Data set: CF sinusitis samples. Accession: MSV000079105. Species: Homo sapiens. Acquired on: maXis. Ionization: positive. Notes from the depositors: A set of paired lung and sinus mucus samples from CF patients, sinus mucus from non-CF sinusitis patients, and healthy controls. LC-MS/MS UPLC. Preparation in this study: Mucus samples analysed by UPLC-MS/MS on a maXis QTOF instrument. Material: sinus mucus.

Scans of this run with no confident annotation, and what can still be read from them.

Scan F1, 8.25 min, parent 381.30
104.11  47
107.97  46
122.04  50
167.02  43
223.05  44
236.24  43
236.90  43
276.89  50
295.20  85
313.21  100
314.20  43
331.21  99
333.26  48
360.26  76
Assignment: Best ion formula, uncertain: C21H42NaO4+. Another ion of the same compound would help confirm this.

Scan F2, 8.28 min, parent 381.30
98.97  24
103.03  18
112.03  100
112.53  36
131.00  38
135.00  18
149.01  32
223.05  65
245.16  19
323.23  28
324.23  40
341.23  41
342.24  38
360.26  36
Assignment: Composition C21H42NaO4+; not identified further. Another ion of the same compound would help confirm this.

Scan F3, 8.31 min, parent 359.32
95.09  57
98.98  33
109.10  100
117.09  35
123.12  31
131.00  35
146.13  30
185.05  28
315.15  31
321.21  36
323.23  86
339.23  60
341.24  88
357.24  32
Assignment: Best ion formula, uncertain: C21H43O4+. This scan alone may not settle the call.

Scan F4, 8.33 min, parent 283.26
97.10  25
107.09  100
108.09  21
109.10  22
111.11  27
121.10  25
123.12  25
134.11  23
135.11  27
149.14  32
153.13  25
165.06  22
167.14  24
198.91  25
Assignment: Best ion formula, uncertain: C18H35O2+. Another ion of the same compound would help confirm this.

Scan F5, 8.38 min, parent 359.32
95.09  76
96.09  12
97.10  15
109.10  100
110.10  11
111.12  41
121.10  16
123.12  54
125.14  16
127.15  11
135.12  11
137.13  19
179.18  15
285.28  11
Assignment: Composition C21H43O4+; not identified further. This scan alone may not settle the call. Confidence 0.96.

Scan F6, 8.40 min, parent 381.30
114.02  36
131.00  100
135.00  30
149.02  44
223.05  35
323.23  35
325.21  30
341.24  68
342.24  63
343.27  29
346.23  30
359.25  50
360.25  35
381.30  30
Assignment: Composition C21H42NaO4+; not identified further. Another ion of the same compound would help confirm this.

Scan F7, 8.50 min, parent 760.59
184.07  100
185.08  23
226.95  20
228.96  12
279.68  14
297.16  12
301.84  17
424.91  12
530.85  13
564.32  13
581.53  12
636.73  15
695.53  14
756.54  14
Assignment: Composition C42H83NO8P+; not identified further. This scan alone may not settle the call.

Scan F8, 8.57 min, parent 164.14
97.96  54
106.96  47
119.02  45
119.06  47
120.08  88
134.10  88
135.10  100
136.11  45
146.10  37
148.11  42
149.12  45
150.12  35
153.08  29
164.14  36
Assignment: Best ion formula, uncertain: C11H18N+. This scan alone may not settle the call.

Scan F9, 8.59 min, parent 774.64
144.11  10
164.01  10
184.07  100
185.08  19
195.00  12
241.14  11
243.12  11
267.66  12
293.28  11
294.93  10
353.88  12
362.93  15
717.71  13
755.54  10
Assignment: Best ion formula, uncertain: C44H89NO7P+. This scan alone may not settle the call.

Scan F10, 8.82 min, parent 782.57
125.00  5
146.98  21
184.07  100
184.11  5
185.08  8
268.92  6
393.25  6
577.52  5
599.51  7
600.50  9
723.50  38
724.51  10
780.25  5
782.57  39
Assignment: Probably PC 36:4, C44H80NO8P, as [M+H]+. This scan alone may not settle the call. Confidence 0.82.

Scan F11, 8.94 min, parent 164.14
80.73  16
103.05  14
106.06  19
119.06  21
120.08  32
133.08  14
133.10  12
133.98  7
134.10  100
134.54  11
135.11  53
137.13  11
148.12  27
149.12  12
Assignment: Best ion formula, uncertain: C11H18N+. This scan alone may not settle the call. Confidence 0.64.

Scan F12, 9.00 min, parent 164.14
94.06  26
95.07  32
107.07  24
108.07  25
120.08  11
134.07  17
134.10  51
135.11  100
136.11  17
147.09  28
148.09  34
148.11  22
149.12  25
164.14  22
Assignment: Best ion formula, uncertain: C11H18N+. This scan alone may not settle the call.

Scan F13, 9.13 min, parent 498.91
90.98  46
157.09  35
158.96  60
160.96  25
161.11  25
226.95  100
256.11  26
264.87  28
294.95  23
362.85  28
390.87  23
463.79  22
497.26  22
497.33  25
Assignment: Likely inorganic or metal-containing ion. This scan alone may not settle the call. Confidence 0.73.

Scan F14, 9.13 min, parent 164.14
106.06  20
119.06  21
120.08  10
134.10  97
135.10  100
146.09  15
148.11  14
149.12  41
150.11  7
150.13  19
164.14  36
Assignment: Best ion formula, uncertain: C11H18N+. This scan alone may not settle the call.

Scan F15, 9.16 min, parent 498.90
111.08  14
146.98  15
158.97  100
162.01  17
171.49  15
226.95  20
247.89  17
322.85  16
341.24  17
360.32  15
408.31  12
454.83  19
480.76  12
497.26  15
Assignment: Likely inorganic or metal-containing ion. This scan alone may not settle the call. Confidence 0.74.

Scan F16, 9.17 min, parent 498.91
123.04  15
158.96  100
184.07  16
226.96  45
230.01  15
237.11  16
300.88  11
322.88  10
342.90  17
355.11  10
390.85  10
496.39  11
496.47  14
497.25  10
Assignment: Likely inorganic or metal-containing ion. This scan alone may not settle the call. Confidence 0.78.

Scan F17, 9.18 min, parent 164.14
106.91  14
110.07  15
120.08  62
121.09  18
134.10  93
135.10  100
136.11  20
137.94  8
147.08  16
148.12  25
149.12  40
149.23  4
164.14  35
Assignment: Ion C11H18N+, likely [M+H]+ of C11H17N; structure open. This scan alone may not settle the call. Confidence 0.79.

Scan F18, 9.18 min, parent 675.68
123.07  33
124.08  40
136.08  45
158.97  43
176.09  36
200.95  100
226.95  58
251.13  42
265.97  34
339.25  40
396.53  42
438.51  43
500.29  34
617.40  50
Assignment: Composition C44H87N2O2+; not identified further. This scan alone may not settle the call.

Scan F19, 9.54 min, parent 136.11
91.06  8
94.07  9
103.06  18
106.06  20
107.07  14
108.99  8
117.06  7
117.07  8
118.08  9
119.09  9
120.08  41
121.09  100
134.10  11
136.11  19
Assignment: Composition C9H14N+; not identified further. This scan alone may not settle the call.

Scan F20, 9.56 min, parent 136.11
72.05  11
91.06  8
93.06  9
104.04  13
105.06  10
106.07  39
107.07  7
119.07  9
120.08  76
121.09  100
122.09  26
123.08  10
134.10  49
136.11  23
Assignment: Best ion formula, uncertain: C9H14N+. This scan alone may not settle the call. Confidence 0.84.

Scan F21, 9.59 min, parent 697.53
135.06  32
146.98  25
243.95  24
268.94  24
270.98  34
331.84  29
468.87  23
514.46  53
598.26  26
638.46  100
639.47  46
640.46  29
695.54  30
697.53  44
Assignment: Best ion formula, uncertain: C37H75N2NaO6P+. This scan alone may not settle the call.

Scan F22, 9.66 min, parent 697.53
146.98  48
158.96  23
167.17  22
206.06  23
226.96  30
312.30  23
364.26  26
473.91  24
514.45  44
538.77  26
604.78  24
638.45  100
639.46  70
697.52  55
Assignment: Best ion formula, uncertain: C37H75N2NaO6P+. This scan alone may not settle the call.

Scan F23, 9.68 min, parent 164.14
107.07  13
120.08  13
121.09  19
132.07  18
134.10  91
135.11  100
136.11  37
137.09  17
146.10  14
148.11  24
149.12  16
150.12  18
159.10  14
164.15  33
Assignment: Best ion formula, uncertain: C11H18N+. This scan alone may not settle the call. Confidence 0.54.

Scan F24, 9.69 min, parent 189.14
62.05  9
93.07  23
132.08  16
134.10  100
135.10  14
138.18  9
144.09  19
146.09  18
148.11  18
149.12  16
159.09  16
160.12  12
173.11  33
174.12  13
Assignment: Composition C12H17N2+; not identified further. This scan alone may not settle the call.

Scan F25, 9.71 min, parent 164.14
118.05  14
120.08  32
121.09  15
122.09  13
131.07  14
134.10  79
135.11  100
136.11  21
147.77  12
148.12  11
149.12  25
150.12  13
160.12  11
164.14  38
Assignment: Best ion formula, uncertain: C11H18N+. This scan alone may not settle the call.

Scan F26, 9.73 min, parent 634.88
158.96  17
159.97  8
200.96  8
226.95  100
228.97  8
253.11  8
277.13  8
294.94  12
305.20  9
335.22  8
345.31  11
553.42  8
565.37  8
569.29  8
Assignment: Likely inorganic or metal-containing ion. This scan alone may not settle the call. Confidence 0.78.

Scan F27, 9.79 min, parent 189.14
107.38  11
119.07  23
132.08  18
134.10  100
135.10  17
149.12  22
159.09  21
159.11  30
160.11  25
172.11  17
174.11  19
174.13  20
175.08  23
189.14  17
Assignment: Best ion formula, uncertain: C12H17N2+. This scan alone may not settle the call.

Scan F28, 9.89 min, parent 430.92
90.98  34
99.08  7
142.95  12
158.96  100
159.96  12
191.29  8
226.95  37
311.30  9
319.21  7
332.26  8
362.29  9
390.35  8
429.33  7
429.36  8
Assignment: Likely inorganic or metal-containing ion. This scan alone may not settle the call. Confidence 0.75.

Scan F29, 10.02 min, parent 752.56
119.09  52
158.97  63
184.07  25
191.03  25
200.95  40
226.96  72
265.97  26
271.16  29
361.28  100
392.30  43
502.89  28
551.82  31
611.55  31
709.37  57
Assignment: Best ion formula, uncertain: C43H79NO7P+. This scan alone may not settle the call.
